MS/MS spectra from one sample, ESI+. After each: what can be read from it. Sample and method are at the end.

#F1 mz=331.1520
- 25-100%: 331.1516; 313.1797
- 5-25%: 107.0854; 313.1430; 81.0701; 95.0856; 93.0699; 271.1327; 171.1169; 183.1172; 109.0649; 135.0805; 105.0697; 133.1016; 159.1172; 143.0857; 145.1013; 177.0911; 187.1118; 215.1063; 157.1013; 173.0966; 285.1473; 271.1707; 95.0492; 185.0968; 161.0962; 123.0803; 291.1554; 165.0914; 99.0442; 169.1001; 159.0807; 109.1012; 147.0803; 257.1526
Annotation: Small ions: 171.1169 C13H15+, 159.1172 C12H15+, 157.1013 C12H13+, 145.1013 C11H13+, 143.0857 C11H11+, 133.1016 C10H13+, 109.1012 C8H13+, 107.0854 C8H11+, 105.0697 C8H9+, 95.0856 C7H11+, 93.0699 C7H9+, 81.0701 C6H9+. Retention time: 7.6 min.

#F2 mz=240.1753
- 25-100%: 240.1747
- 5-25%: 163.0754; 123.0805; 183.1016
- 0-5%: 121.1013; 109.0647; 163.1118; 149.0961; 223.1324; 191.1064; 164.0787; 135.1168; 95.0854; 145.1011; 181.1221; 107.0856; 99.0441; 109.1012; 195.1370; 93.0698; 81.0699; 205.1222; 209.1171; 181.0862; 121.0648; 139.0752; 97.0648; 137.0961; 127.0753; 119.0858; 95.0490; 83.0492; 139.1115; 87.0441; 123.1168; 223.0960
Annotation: Small ions: 145.1011 C11H13+, 135.1168 C10H15+, 121.1013 C9H13+, 119.0858 C9H11+, 109.1012 C8H13+, 107.0856 C8H11+, 95.0854 C7H11+, 93.0698 C7H9+, 81.0699 C6H9+. Retention time: 7.7 min.

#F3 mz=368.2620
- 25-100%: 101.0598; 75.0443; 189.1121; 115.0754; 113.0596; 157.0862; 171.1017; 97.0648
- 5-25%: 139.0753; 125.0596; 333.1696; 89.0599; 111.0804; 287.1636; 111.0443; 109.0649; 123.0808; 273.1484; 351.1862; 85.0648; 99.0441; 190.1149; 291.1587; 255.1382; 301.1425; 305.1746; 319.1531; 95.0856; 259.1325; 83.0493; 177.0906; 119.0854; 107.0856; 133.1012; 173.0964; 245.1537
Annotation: Small ions: 133.1012 C10H13+, 119.0854 C9H11+, 107.0856 C8H11+, 95.0856 C7H11+, 89.0599 C4H9O2+, 75.0443 C3H7O2+. Possible markers: 89.0599 (polyethylene glycol unit). Retention time: 7.7 min.

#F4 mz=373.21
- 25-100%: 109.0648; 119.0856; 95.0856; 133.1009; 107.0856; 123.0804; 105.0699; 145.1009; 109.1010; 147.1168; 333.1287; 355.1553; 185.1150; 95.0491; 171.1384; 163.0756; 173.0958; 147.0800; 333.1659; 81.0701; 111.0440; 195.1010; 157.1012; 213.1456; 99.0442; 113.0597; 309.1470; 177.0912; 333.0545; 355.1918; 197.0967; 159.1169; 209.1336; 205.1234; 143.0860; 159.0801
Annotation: Small ions: 159.1169 C12H15+, 157.1012 C12H13+, 147.1168 C11H15+, 145.1009 C11H13+, 143.0860 C11H11+, 133.1009 C10H13+, 119.0856 C9H11+, 109.1010 C8H13+, 107.0856 C8H11+, 105.0699 C8H9+, 95.0856 C7H11+, 81.0701 C6H9+. Retention time: 7.7 min.

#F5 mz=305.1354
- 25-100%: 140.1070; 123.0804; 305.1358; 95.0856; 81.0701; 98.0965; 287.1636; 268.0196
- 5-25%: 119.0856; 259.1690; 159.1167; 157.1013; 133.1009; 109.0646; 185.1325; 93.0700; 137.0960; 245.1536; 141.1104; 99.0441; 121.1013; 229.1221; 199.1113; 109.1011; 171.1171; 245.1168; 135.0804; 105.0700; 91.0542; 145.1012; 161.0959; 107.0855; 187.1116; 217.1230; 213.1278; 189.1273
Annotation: Small ions: 159.1167 C12H15+, 145.1012 C11H13+, 133.1009 C10H13+, 121.1013 C9H13+, 119.0856 C9H11+, 109.1011 C8H13+, 107.0855 C8H11+, 105.0700 C8H9+, 98.0965 C6H12N+, 95.0856 C7H11+, 93.0700 C7H9+, 91.0542 C7H7+, 81.0701 C6H9+. Retention time: 7.7 min.

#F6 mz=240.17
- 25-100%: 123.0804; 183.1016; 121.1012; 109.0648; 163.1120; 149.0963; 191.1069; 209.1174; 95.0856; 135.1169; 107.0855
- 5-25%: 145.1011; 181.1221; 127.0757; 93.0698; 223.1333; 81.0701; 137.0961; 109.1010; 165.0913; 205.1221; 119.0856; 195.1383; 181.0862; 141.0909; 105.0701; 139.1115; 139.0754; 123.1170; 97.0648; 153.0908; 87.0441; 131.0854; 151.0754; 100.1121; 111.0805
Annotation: Small ions: 135.1169 C10H15+, 123.1170 C9H15+, 121.1012 C9H13+, 119.0856 C9H11+, 109.1010 C8H13+, 107.0855 C8H11+, 105.0701 C8H9+, 100.1121 C6H14N+, 95.0856 C7H11+, 93.0698 C7H9+, 87.0441 C4H7O2+, 81.0701 C6H9+. Retention time: 7.8 min.

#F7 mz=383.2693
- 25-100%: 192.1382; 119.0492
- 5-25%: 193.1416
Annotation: Possibly a dimer of the ion at 192.1382. Retention time: 7.8 min.

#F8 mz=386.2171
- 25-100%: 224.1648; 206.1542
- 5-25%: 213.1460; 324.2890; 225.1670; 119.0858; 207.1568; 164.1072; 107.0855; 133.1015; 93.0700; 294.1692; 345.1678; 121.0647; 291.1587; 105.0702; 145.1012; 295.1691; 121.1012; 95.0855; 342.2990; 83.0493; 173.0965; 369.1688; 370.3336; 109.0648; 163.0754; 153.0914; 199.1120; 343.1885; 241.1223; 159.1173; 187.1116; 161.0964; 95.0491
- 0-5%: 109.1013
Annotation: Small ions: 159.1173 C12H15+, 145.1012 C11H13+, 133.1015 C10H13+, 121.1012 C9H13+, 119.0858 C9H11+, 107.0855 C8H11+, 105.0702 C8H9+, 95.0855 C7H11+, 93.0700 C7H9+. Retention time: 8.0 min.

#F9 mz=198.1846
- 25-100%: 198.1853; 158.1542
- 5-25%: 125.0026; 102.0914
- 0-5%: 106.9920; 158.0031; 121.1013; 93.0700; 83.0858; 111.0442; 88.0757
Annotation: Not annotated. Retention time: 8.0 min.

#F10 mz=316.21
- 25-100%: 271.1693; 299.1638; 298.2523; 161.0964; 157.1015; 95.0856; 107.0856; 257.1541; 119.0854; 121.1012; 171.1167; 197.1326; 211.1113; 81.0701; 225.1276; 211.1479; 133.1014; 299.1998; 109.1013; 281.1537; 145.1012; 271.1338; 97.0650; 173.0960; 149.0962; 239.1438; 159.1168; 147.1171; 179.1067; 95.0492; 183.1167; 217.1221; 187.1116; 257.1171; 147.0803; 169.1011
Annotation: Small ions: 171.1167 C13H15+, 169.1011 C13H13+, 159.1168 C12H15+, 157.1015 C12H13+, 147.1171 C11H15+, 145.1012 C11H13+, 133.1014 C10H13+, 121.1012 C9H13+, 119.0854 C9H11+, 109.1013 C8H13+, 107.0856 C8H11+, 95.0856 C7H11+, 81.0701 C6H9+. Retention time: 8.1 min.

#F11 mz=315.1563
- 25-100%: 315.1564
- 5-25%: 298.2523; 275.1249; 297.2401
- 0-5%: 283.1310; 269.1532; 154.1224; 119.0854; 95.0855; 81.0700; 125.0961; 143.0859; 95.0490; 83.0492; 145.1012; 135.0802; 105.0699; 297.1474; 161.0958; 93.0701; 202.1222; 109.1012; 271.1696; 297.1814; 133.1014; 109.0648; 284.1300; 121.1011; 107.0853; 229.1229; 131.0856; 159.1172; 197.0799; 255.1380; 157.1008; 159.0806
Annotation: Small ions: 159.1172 C12H15+, 157.1008 C12H13+, 145.1012 C11H13+, 143.0859 C11H11+, 133.1014 C10H13+, 131.0856 C10H11+, 121.1011 C9H13+, 119.0854 C9H11+, 109.1012 C8H13+, 107.0853 C8H11+, 105.0699 C8H9+, 95.0855 C7H11+, 93.0701 C7H9+, 81.0700 C6H9+. Retention time: 8.2 min.

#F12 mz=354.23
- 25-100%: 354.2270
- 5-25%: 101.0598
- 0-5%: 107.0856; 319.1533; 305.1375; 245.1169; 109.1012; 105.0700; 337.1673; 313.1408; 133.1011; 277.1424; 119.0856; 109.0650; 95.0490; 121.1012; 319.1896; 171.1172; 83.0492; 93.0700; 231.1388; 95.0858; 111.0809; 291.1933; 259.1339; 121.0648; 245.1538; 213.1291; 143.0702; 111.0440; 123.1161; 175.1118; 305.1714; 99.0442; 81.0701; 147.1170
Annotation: Small ions: 147.1170 C11H15+, 133.1011 C10H13+, 121.1012 C9H13+, 119.0856 C9H11+, 109.1012 C8H13+, 107.0856 C8H11+, 105.0700 C8H9+, 95.0858 C7H11+, 93.0700 C7H9+, 81.0701 C6H9+. Retention time: 8.2 min.

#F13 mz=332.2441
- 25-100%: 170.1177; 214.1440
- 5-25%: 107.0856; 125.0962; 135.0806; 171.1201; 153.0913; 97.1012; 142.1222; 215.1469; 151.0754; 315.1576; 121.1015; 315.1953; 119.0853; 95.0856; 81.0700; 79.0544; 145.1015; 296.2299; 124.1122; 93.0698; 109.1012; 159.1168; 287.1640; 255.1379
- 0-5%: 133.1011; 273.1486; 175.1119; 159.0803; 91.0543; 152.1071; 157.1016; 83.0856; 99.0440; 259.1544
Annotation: Small ions: 124.1122 C8H14N+, 121.1015 C9H13+, 119.0853 C9H11+, 109.1012 C8H13+, 107.0856 C8H11+, 97.1012 C7H13+, 95.0856 C7H11+, 93.0698 C7H9+, 81.0700 C6H9+, 79.0544 C6H7+. Retention time: 8.2 min.

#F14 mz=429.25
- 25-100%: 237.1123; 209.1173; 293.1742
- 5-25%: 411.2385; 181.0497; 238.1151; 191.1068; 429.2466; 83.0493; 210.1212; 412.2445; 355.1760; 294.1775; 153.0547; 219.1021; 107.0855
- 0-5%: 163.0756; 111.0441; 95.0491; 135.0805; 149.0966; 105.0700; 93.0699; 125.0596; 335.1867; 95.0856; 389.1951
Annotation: Small ions: 107.0855 C8H11+. Retention time: 8.3 min.

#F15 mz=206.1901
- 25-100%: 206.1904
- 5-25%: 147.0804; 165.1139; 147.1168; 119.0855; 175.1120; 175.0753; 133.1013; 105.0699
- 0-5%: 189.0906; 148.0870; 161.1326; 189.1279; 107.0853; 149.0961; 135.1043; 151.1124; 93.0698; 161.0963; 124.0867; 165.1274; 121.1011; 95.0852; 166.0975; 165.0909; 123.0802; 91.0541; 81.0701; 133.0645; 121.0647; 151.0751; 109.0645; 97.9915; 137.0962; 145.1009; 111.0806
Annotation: Small ions: 161.1326 C12H17+, 147.1168 C11H15+, 133.1013 C10H13+, 121.1011 C9H13+, 119.0855 C9H11+, 107.0853 C8H11+, 105.0699 C8H9+, 95.0852 C7H11+, 93.0698 C7H9+, 91.0541 C7H7+, 81.0701 C6H9+. Possible markers: 91.0541 (benzyl or tropylium). Retention time: 8.3 min.

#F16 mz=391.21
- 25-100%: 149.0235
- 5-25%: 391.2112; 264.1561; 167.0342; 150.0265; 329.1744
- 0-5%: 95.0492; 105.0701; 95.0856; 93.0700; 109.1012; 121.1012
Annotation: No annotation. Retention time: 8.3 min.

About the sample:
Source given for the study: environmental samples
Mass spectrometer: Q Exactive
Preparation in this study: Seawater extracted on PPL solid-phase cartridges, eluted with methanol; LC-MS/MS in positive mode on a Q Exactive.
Run details: extract: PPL solid-phase extraction; material: seawater dissolved organic matter; method: positive mode
Data set: Marine DOM Hawaii K-Bay Survey
